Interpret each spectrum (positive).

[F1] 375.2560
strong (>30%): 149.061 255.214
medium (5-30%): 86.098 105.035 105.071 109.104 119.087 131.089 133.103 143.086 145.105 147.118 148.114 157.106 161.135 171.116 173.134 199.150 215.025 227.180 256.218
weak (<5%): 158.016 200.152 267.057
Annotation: By mass alone: 86.098 C5H12N+. Ranked ion formulas (unconfirmed): C20H39O4S+ (85% of fragment height). Observed at 4.3 min.

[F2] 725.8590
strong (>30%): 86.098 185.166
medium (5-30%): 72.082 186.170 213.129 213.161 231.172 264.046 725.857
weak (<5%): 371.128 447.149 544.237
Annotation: By mass alone: 86.098 C5H12N+, 72.082 C4H10N+. Often a marker: 86.098 (leucine or isoleucine immonium); isomers are possible. Observed at 4.0 min.

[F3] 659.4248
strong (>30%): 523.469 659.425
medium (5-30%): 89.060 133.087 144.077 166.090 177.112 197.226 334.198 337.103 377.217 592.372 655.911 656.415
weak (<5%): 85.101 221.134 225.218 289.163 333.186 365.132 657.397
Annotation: By mass alone: 89.060 C4H9O2+, 85.101 C6H13+. Often a marker: 89.060 (polyethylene glycol unit); isomers are possible. Observed at 7.8 min.

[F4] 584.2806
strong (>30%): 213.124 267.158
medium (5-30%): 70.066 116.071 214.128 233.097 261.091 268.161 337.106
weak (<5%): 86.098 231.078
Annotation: By mass alone: 116.071 C5H10NO2+, 70.066 C4H8N+. Observed at 3.4 min.

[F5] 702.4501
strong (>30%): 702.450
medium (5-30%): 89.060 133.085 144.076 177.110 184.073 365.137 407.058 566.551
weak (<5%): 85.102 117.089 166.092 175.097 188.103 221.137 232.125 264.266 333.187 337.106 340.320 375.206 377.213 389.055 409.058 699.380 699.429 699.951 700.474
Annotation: By mass alone: 89.060 C4H9O2+, 85.102 C6H13+. Often a marker: 89.060 (polyethylene glycol unit); isomers are possible. Observed at 7.7 min.

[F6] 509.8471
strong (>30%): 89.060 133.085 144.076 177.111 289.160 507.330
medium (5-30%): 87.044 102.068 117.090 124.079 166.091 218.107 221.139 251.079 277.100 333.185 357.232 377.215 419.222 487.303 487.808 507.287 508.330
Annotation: By mass alone: 89.060 C4H9O2+, 87.044 C4H7O2+. Often a marker: 89.060 (polyethylene glycol unit); isomers are possible. Observed at 7.2 min.

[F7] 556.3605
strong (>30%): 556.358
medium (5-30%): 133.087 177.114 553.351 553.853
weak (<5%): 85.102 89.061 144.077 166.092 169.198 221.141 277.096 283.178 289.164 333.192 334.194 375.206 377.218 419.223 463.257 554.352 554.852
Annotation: By mass alone: 89.061 C4H9O2+, 85.102 C6H13+. Often a marker: 89.061 (polyethylene glycol unit); isomers are possible. Observed at 7.2 min.

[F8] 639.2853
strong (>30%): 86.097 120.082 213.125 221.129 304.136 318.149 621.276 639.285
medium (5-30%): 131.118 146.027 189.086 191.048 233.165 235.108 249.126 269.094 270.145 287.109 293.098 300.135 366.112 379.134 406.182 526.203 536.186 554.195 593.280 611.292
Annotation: Precursor loses H2O to 621.276, CO to 611.292, CH2O2 to 593.280. By mass alone: 86.097 C5H12N+. Often a marker: 86.097 (leucine or isoleucine immonium); isomers are possible. Ranked ion formulas (unconfirmed): C41H39N2O5+ (95% of fragment height); C33H43N4O7S+ (100% of fragment height). Observed at 3.2 min.

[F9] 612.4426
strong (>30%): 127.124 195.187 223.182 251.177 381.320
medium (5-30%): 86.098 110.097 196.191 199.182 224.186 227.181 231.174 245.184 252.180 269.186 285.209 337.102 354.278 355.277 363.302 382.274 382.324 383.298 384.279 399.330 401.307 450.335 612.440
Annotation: By mass alone: 127.124 C7H15N2+, 110.097 C7H12N+. Observed at 4.9 min.

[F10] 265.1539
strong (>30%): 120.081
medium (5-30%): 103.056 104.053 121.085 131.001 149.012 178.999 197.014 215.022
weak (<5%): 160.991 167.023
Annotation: Ion C14H21N2O3+, likely [M+H]+ of C14H20N2O3; structure open. A better scan would help confirm this. Confidence 0.92. Observed at 1.6 min.
Annotated peaks: m/z 120.081 C8H10N+ (C6H11NO3 lost); m/z 103.056 C8H7+ (C6H14N2O3 lost)

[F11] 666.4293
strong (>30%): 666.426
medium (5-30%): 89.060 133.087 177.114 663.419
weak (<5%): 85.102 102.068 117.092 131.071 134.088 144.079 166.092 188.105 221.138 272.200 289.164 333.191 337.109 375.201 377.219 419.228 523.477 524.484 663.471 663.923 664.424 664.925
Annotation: By mass alone: 89.060 C4H9O2+, 85.102 C6H13+. Often a marker: 89.060 (polyethylene glycol unit); isomers are possible. Observed at 7.1 min.

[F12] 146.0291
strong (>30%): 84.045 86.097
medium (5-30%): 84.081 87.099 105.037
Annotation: By mass alone: 84.045 C4H6NO+. Often a marker: 84.045 (glutamate or glutamine fragment); isomers are possible. Observed at 0.2 min.

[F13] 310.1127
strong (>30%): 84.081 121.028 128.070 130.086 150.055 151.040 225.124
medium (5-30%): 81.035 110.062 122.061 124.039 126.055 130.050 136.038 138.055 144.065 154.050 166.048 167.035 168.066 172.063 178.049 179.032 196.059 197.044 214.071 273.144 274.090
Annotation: [M+H]+ of C11H19NO9; probably N-acetylneuraminate, CC(=O)NC1C(O)CC(O)(C(=O)O)OC1C(O)C(O)CO or a near isomer. Confidence 0.84. Observed at 0.3 min.
Possible structures for C11H19NO9 [M+H]+ (probability): 48% N-acetylneuraminate, CC(=O)NC1C(O)CC(O)(C(=O)O)OC1C(O)C(O)CO; 8% Aceneuramic acid, CC(=O)NC(C(O)CC(=O)C(=O)O)C(O)C(O)C(O)CO; 8% CC(=O)NC1C(O)CC2(OC1C(O)C(O)CO)OC2(O)O; 6% CC(=O)NC(C(O)C(O)CO)C1OC(O)(C(=O)O)CC1O; 5% CC(=O)NC1C(O)CC(O)(C(=O)O)OC(C(O)CO)C1O; 25% other
Annotated peaks: m/z 274.090 C11H16NO7+ (2 H2O lost); m/z 214.071 C9H12NO5+ (C2H8O4 lost); m/z 197.044 C9H9O5+ (C2H11NO4 lost); m/z 196.059 C9H10NO4+ (C2H10O5 lost); m/z 179.032 C9H7O4+ (C2H13NO5 lost); m/z 178.049 C9H8NO3+ (C2H12O6 lost); m/z 168.066 C8H10NO3+ (C3H10O6 lost); m/z 167.035 C8H7O4+ (C3H13NO5 lost); m/z 166.048 C8H8NO3+ (C3H12O6 lost); m/z 154.050 C7H8NO3+ (C4H12O6 lost); m/z 151.040 C8H7O3+ (C3H13NO6 lost); m/z 150.055 C8H8NO2+ (C3H12O7 lost); m/z 144.065 C6H10NO3+ (C5H10O6 lost); m/z 138.055 C7H8NO2+ (C4H12O7 lost); m/z 136.038 C7H6NO2+ (C4H14O7 lost); m/z 130.086 C6H12NO2+ (C5H8O7 lost); m/z 130.050 C5H8NO3+ (C6H12O6 lost); m/z 128.070 C6H10NO2+ (C5H10O7 lost); m/z 126.055 C6H8NO2+ (C5H12O7 lost); m/z 124.039 C6H6NO2+ (C5H14O7 lost); m/z 122.061 C7H8NO+ (C4H12O8 lost); m/z 121.028 C7H5O2+ (C4H15NO7 lost); m/z 84.081 C5H10N+; m/z 81.035 C5H5O+

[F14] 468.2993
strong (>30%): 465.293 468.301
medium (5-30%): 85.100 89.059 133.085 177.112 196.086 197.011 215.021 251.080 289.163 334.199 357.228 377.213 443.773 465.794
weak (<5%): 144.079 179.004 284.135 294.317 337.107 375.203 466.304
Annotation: By mass alone: 89.059 C4H9O2+, 85.100 C6H13+. Often a marker: 89.059 (polyethylene glycol unit); isomers are possible. Observed at 7.2 min.

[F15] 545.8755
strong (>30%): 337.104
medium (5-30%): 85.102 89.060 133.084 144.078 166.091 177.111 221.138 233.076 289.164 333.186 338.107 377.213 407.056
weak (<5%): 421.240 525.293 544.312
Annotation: By mass alone: 89.060 C4H9O2+, 85.102 C6H13+. Often a marker: 89.060 (polyethylene glycol unit); isomers are possible. Observed at 7.8 min.

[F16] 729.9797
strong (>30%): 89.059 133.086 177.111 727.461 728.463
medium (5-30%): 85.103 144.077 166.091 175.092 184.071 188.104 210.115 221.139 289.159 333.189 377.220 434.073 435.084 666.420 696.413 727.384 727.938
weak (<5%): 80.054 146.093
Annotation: By mass alone: 89.059 C4H9O2+, 85.103 C6H13+. Often a marker: 89.059 (polyethylene glycol unit); isomers are possible. Observed at 7.1 min.

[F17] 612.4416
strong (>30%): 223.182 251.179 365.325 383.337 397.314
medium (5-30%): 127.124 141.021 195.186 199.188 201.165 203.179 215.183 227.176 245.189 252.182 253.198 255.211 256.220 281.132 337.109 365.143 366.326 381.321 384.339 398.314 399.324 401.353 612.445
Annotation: By mass alone: 127.124 C7H15N2+. Observed at 5.3 min.

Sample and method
Species: Homo sapiens
Acquired on: maXis
Preparation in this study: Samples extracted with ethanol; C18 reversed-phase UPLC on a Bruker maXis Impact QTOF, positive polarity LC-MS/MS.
Clinical group: healthy late preterm infant
Method: C18 RP-UPLC maXis Impact positive mode
Material: feces
